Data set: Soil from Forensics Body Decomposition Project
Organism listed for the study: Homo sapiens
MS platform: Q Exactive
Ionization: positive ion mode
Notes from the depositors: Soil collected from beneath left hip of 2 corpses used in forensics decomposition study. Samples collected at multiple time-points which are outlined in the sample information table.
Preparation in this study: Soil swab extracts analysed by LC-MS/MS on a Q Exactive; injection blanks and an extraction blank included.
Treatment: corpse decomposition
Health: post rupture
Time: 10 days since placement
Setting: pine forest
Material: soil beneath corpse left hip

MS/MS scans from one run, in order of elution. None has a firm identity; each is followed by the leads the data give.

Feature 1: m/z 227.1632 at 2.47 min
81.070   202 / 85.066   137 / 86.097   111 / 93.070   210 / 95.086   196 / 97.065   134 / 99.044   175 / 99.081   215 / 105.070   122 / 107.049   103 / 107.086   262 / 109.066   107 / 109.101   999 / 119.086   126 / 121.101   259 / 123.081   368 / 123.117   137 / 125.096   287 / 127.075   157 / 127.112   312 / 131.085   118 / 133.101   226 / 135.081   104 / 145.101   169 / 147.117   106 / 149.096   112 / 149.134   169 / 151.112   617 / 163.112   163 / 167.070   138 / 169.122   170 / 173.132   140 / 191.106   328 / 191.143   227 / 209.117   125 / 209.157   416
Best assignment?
Mass differences fit 2 H2O to 191.143, 3 H2O to 173.132. Low-mass fragments fit 123.117 C9H15+, 109.101 C8H13+, 107.086 C8H11+, 95.086 C7H11+, 93.070 C7H9+, 81.070 C6H9+.

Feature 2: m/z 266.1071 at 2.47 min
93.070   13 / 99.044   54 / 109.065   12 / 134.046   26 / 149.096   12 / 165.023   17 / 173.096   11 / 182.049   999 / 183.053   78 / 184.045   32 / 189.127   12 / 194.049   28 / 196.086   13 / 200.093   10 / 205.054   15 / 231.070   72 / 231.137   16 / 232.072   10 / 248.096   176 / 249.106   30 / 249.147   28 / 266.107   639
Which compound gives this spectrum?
Likely CSc1nc(NCC=C(C)CO)c2[nH]cnc2n1 (C11H15N5OS, [M+H]+). Confidence 0.79.
Candidates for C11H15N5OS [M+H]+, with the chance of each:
CSc1nc(NCC=C(C)CO)c2[nH]cnc2n1 79%
other 21%
Peak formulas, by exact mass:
182.049 = C6H8N5S+ from *Nc1nc(SC)nc2nc[nH]c12
231.070 = C11H11N4S+ (loss of H2O + NH3)
248.096 = C11H14N5S+ (loss of H2O)
266.107 = C11H16N5OS+ precursor

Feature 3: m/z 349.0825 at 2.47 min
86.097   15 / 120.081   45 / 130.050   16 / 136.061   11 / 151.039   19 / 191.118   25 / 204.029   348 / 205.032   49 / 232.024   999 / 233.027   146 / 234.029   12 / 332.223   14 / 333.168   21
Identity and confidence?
Tentative formulas, best first: C16H17N2O5S+ (score 0.13, explains 92%).

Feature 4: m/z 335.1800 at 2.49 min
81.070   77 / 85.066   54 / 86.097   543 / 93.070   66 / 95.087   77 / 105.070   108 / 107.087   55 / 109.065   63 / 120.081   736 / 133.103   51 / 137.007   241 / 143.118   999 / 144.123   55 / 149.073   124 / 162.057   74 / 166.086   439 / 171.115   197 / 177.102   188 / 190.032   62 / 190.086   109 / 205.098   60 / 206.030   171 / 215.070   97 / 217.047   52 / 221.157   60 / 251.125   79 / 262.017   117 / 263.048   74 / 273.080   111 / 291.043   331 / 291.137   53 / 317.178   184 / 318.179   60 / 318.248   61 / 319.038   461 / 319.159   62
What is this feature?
Low-mass fragments fit 120.081 C8H10N+, 105.070 C8H9+, 93.070 C7H9+, 86.097 C5H12N+, 81.070 C6H9+. Possible markers: 120.081 (phenylalanine immonium), 86.097 (leucine or isoleucine immonium).

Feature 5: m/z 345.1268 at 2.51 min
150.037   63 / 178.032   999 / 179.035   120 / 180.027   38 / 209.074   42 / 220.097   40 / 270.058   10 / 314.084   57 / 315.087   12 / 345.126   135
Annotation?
Likely CNCCN1C(=O)C(O)C(c2ccc(O)cc2)Sc2ccccc21 (C18H20N2O3S, [M+H]+). Confidence 0.78.
Candidates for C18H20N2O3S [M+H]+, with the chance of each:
CNCCN1C(=O)C(O)C(c2ccc(O)cc2)Sc2ccccc21 78%
other 22%
Peak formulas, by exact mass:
150.037 = C8H8NS+ (loss of C10H13NO3)
178.032 = C9H8NOS+ (loss of C9H13NO2)
209.074 = C10H13N2OS+ (loss of C8H8O2)
314.084 = C17H16NO3S+ (loss of CH5N)
345.126 = C18H21N2O3S+ precursor

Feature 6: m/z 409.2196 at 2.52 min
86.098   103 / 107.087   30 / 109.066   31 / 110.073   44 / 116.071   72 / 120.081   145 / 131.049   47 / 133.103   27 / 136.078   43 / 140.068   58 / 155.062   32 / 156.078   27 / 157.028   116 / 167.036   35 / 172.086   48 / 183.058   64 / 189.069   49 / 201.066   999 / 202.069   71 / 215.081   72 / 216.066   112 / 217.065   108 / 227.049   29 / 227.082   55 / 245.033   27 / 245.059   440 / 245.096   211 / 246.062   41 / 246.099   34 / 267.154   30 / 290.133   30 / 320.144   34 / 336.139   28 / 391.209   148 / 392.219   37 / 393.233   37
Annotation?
Mass differences fit H2O to 391.209. Low-mass fragments fit 120.081 C8H10N+, 116.071 C5H10NO2+.

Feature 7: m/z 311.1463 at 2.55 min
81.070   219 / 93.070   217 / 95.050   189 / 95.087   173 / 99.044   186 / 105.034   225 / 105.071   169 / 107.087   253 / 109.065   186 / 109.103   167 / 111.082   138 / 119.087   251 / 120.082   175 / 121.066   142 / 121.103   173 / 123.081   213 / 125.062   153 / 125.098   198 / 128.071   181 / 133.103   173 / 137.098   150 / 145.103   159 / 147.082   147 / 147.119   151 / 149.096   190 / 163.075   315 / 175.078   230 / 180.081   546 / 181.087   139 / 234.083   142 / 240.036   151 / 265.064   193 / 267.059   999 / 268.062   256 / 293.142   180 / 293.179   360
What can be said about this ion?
Low-mass fragments fit 95.050 C6H7O+, 93.070 C7H9+, 81.070 C6H9+.

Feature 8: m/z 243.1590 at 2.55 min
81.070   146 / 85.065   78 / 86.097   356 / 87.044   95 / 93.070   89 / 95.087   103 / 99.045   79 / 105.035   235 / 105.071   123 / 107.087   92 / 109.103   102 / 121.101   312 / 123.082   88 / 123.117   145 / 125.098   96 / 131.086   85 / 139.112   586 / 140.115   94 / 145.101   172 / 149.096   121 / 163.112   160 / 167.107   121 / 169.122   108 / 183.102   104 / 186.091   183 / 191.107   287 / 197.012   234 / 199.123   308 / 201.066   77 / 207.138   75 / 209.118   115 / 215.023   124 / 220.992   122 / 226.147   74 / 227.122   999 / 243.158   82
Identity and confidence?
Low-mass fragments fit 123.117 C9H15+, 107.087 C8H11+, 99.045 C5H7O2+, 93.070 C7H9+, 87.044 C4H7O2+, 86.097 C5H12N+, 85.065 C5H9O+, 81.070 C6H9+. Possible markers: 86.097 (leucine or isoleucine immonium).
